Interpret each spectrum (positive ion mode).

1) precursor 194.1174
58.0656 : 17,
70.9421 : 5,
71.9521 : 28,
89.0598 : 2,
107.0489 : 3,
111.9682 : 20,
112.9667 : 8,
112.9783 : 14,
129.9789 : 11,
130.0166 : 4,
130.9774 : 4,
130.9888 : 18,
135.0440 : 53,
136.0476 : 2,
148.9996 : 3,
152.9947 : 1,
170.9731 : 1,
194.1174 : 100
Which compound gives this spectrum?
Ion C11H16NO2+, likely [M]+ of C11H16NO2; structure open. Elutes at 325 s.

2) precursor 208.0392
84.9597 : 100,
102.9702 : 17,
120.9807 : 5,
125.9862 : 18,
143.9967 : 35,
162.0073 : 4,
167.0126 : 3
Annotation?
Likely calcium adduct ion: CaC7H10N3O2+. (p = 0.80). Elutes at 321 s.

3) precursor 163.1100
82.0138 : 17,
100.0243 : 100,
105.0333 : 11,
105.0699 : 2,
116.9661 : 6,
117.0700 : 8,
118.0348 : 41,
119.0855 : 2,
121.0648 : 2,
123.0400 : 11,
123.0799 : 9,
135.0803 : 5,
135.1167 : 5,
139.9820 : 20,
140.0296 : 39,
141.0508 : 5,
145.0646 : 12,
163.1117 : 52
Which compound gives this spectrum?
By mass alone: 135.1167 C10H15+, 135.0803 C9H11O+, 117.0700 C9H9+. No formula scored well. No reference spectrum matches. Elutes at 324 s.

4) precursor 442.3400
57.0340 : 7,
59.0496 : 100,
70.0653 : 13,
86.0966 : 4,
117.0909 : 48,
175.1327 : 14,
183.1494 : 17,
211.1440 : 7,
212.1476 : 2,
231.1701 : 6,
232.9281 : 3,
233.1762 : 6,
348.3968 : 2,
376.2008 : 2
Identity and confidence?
Likely PPG (7), CC(O)COC(C)COC(C)COC(C)COC(C)COC(C)COC(C)CO (C21H44O8, [M+NH4]+). Class: Organooxygen compounds. (p = 0.83). Elutes at 324 s.
Assigned peaks: m/z 57.0340 C3H5O+ | m/z 59.0496 C3H7O+ | m/z 117.0909 C6H13O2+ | m/z 175.1327 C9H19O3+
Chance of each structure for C21H44O8 [M+NH4]+: 0.83 PPG (7), CC(O)COC(C)COC(C)COC(C)COC(C)COC(C)COC(C)CO | 0.03 CC(O)COCC(C)OCC(C)OCC(C)OCC(C)OCC(C)OCC(C)O | 0.14 other

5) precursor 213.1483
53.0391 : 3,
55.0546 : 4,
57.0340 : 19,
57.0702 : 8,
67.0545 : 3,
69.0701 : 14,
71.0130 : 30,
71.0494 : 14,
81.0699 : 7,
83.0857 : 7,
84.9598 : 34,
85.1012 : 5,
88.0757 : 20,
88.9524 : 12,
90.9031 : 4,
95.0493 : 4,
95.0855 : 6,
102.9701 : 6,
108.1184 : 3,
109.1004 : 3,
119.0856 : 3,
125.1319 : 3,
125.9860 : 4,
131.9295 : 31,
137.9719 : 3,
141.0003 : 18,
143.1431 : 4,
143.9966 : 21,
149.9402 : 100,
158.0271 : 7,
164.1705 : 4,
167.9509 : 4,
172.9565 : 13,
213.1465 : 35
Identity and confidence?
Ion formula C12H21O3+; adduct and structure open. A better scan would help confirm this. Much of the strong signal is not assigned to this ion. Elutes at 324 s.

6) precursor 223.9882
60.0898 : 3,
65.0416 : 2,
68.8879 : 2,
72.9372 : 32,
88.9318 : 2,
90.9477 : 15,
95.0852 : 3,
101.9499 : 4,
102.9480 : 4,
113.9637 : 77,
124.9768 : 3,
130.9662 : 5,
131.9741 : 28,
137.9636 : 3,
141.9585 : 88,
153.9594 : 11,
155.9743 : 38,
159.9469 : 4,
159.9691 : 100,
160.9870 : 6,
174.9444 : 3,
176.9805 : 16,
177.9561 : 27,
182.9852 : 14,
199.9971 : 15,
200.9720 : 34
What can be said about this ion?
Reads as inorganic or metal-containing ion. (p = 0.80). Elutes at 323 s.

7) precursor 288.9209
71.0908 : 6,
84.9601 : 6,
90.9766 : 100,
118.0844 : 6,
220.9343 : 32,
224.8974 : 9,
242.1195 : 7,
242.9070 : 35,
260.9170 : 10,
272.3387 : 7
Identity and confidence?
Reads as inorganic or metal-containing ion. A better scan would help confirm this. (p = 0.78). Elutes at 324 s.

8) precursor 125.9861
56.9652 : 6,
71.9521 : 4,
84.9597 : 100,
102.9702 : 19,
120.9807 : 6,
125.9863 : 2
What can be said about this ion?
Likely calcium adduct ion: CaC3H4NO2+. (p = 0.65). Elutes at 325 s.

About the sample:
Source given for the study: food fermentation metagenome
MS platform: Q Exactive
Study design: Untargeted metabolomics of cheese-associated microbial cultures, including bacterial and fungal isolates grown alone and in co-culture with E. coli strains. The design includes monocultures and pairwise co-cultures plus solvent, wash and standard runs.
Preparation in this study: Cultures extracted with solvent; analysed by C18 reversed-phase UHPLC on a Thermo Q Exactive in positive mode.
Method: C18 RP-UHPLC positive, Q Exactive
Study: cheese cultures - Jan 2018
